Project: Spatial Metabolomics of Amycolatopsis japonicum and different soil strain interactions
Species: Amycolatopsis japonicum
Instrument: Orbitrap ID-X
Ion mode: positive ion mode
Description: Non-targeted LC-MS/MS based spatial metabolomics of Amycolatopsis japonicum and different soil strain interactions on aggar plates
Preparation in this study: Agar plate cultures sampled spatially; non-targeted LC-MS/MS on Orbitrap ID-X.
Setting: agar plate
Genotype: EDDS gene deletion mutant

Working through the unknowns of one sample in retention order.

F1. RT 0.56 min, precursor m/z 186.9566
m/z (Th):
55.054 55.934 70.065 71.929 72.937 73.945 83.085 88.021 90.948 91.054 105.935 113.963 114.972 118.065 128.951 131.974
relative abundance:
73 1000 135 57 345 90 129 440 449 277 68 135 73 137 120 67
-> Reads as inorganic or metal-containing ion.

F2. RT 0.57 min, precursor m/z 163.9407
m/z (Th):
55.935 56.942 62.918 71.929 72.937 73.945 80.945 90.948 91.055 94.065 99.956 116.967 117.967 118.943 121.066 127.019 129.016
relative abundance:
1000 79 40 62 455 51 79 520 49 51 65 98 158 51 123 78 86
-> Reads as inorganic or metal-containing ion.

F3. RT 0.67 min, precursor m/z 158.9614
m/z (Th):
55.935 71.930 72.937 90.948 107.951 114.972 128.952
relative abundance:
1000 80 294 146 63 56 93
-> Reads as inorganic or metal-containing ion.

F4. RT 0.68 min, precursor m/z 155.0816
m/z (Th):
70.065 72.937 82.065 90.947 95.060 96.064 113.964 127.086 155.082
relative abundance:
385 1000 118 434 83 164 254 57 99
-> Tentative composition C7H11N2O2+. Much of the strong signal is not assigned to this ion.

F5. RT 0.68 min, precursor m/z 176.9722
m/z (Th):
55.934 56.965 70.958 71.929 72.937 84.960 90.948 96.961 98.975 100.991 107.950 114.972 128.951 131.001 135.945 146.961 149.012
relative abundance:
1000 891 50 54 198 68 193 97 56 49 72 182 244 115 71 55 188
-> Reads as inorganic or metal-containing ion.

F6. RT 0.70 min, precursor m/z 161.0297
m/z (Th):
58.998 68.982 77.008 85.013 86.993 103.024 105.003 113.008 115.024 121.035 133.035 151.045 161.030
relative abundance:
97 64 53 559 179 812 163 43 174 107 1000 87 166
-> Probably not a sample metabolite as such: magnesium adduct ion, MgC4H9O5+.

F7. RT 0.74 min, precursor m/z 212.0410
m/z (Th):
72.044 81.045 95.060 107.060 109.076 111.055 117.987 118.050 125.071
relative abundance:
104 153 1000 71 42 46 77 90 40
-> By mass alone: 118.050 C4H8NO3+, 81.045 C4H5N2+, 72.044 C3H6NO+.

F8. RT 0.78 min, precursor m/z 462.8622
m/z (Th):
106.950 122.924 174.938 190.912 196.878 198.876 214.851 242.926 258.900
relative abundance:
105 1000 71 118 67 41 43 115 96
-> Reads as inorganic or metal-containing ion.

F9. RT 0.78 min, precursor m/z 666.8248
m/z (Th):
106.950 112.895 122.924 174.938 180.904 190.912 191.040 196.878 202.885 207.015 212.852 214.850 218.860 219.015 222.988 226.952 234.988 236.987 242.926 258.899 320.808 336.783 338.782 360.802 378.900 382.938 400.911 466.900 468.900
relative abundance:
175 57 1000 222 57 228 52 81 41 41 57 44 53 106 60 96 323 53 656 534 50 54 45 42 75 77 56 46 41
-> Reads as inorganic or metal-containing ion.

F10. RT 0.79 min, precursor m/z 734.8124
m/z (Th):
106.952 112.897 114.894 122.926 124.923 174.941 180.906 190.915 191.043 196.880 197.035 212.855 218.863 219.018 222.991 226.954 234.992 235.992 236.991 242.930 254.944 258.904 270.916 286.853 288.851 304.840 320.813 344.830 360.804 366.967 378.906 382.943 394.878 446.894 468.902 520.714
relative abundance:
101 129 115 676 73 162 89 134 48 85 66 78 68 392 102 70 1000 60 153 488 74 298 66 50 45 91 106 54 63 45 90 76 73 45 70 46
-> Probably not a sample metabolite as such: salt cluster ion, C10O10F15Na4K2+. A better scan would help confirm this.

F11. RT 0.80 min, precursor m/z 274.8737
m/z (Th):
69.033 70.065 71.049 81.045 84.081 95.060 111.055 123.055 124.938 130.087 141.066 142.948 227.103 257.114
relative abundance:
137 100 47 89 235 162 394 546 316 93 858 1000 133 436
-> By mass alone: 70.065 C4H8N+, 69.033 C4H5O+.

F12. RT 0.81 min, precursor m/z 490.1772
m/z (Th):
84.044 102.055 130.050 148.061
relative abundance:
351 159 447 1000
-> Probably not a sample metabolite as such: magnesium adduct ion, MgC17H30N4O11+.

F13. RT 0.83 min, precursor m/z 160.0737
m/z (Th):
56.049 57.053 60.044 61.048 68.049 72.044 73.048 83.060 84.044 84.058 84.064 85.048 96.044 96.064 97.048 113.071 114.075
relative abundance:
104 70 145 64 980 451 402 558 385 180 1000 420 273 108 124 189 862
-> Tentative composition C8H11NNaO+. This ion alone may not settle the call. Much of the strong signal is not assigned to this ion.

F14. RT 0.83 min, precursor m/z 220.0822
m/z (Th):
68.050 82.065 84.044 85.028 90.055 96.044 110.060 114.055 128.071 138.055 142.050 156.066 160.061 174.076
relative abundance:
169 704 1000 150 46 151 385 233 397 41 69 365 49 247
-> Tentatively 2-(1-carboxyethylamino)pentanedioic acid, CC(NC(CCC(=O)O)C(=O)O)C(=O)O (C8H13NO6, [M+H]+). Likely class: Carboxylic acids and derivatives.
Peaks: 68.050: C4H6N+; 82.065: C5H8N+; 84.044: C4H6NO+; 85.028: C4H5O2+; 90.055: C3H8NO2+; 96.044: C5H6NO+; 110.060: C6H8NO+; 114.055: C5H8NO2+; 128.071: C6H10NO2+ (loss of C2H4O4); 138.055: C7H8NO2+ (loss of CH6O4); 142.050: C6H8NO3+ (loss of C2H6O3); 156.066: C7H10NO3+ (loss of CH2O2 + H2O); 160.061: C6H10NO4+ (loss of C2H4O2); 174.076: C7H12NO4+ (loss of CH2O2)
Ranked candidates for C8H13NO6 [M+H]+: 2-(1-carboxyethylamino)pentanedioic acid, CC(NC(CCC(=O)O)C(=O)O)C(=O)O: 0.56; not listed: 0.44

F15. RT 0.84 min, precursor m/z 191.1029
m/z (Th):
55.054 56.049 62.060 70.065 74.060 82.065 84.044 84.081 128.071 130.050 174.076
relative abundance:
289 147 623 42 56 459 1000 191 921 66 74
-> Tentatively n5-(2-hydroxyethyl)-l-glutamine, NC(CCC(=O)NCCO)C(=O)O (C7H14N2O4, [M+H]+). Likely class: Carboxylic acids and derivatives.
Peaks: 55.054: C4H7+; 56.049: C3H6N+; 62.060: C2H8NO+; 70.065: C4H8N+; 74.060: C3H8NO+; 82.065: C5H8N+; 84.044: C4H6NO+; 84.081: C5H10N+; 128.071: C6H10NO2+ (loss of CH5NO2); 130.050: C5H8NO3+ (loss of C2H7NO); 174.076: C7H12NO4+ (loss of NH3)
Ranked candidates for C7H14N2O4 [M+H]+: n5-(2-hydroxyethyl)-l-glutamine, NC(CCC(=O)NCCO)C(=O)O: 0.53; 2-amino-5-(2-aminoethoxy)-5-oxopentanoic acid, NCCOC(=O)CCC(N)C(=O)O: 0.04; not listed: 0.43

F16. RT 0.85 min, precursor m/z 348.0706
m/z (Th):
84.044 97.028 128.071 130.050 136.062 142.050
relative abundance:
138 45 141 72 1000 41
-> [M+H]+ of C10H14N5O7P; probably adenosine 5'-monophosphate, Nc1ncnc2c1ncn2C1OC(COP(=O)(O)O)C(O)C1O or a near isomer.
Peaks: 84.044: C4H6NO+; 97.028: C5H5O2+; 128.071: C6H10NO2+; 130.050: C5H8NO3+; 136.062: C5H6N5+; 142.050: C6H8NO3+
Ranked candidates for C10H14N5O7P [M+H]+: adenosine 5'-monophosphate, Nc1ncnc2c1ncn2C1OC(COP(=O)(O)O)C(O)C1O: 0.26; 2'-Adenylic acid, Nc1ncnc2c1ncn2C1OC(CO)C(O)C1OP(=O)(O)O: 0.04; not listed: 0.70
